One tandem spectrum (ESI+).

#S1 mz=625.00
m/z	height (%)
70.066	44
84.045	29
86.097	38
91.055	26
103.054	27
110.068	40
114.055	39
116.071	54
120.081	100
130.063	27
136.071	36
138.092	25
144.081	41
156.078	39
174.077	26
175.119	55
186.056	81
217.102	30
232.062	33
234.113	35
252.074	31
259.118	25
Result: Likely inorganic or metal-containing ion. A better scan would help confirm this. It comes off at 2.3 min.

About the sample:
Source given for the study: cover crops
Material: root exudate
Method: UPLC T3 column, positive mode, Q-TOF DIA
Setting: hydroponic
Data set: CoverCrop RootExudates LCMS/MS DIA
